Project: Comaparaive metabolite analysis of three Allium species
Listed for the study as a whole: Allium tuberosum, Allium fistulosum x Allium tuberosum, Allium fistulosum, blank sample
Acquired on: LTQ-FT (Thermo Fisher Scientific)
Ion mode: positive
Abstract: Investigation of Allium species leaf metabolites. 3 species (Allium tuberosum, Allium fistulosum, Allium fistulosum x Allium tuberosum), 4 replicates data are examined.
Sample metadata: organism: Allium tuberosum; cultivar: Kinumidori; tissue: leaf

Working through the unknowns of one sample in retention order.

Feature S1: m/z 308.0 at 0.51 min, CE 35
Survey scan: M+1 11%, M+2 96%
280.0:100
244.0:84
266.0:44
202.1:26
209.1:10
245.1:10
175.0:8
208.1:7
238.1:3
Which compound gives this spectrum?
Likely inorganic or metal-containing ion. This scan alone may not settle the call.

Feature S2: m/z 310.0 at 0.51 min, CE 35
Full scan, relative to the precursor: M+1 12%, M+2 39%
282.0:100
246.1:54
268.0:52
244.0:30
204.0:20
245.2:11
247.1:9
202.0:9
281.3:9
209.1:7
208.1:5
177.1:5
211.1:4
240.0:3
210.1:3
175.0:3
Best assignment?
Likely inorganic or metal-containing ion. This scan alone may not settle the call.

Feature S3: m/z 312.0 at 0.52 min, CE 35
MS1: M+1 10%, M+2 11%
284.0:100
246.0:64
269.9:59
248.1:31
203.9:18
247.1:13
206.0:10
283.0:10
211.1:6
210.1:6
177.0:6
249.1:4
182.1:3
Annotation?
Likely inorganic or metal-containing ion. This scan alone may not settle the call.

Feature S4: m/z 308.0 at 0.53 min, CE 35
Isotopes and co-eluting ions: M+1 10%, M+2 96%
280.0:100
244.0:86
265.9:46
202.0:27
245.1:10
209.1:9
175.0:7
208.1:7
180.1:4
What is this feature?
Likely inorganic or metal-containing ion. This scan alone may not settle the call.

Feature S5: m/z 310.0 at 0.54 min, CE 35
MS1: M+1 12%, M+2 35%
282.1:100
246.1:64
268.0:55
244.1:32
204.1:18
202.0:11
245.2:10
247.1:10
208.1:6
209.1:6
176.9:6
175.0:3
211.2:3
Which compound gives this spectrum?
Likely inorganic or metal-containing ion. This scan alone may not settle the call.

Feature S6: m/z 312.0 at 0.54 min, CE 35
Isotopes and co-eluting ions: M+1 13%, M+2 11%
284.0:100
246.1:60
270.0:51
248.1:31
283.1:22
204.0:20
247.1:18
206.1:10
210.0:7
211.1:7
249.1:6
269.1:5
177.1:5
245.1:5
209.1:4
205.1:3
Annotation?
Likely inorganic or metal-containing ion. This scan alone may not settle the call.

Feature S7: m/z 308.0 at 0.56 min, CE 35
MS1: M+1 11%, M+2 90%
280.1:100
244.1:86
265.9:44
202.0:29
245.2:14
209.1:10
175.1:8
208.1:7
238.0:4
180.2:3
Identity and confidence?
Likely inorganic or metal-containing ion. This scan alone may not settle the call.

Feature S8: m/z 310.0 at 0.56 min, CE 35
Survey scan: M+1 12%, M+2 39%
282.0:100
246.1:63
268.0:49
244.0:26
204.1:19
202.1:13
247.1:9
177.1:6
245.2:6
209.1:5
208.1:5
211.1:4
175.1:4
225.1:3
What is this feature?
Likely inorganic or metal-containing ion. This scan alone may not settle the call.

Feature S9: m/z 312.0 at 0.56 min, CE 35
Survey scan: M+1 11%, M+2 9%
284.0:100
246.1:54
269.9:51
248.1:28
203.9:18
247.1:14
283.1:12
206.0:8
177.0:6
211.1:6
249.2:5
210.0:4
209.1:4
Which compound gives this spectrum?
Likely inorganic or metal-containing ion. This scan alone may not settle the call.

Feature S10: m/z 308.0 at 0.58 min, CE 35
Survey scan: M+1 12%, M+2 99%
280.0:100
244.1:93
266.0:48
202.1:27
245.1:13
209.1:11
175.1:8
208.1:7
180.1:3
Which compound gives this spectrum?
Likely inorganic or metal-containing ion. This scan alone may not settle the call.

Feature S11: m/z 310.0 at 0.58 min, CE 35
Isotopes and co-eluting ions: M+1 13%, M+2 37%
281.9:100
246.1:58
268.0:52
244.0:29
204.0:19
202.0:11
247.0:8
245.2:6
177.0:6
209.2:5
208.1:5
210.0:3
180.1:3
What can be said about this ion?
Likely inorganic or metal-containing ion. This scan alone may not settle the call.

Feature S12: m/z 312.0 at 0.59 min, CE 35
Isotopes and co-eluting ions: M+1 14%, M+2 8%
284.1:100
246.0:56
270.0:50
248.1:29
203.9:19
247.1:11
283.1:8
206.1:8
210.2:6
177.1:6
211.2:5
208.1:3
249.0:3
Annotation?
Likely inorganic or metal-containing ion. This scan alone may not settle the call.

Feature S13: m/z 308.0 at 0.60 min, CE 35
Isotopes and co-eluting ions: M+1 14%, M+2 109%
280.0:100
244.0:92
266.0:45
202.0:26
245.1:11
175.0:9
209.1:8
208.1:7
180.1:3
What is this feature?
Likely inorganic or metal-containing ion. This scan alone may not settle the call.

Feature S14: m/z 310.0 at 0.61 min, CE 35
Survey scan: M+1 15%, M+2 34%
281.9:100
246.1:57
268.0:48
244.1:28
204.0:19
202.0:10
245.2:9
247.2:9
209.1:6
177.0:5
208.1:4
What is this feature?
Likely inorganic or metal-containing ion. This scan alone may not settle the call.

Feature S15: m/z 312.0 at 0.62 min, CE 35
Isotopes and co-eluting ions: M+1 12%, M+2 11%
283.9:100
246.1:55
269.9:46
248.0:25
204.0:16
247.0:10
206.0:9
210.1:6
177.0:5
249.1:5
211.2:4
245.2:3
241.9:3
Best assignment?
Likely inorganic or metal-containing ion.
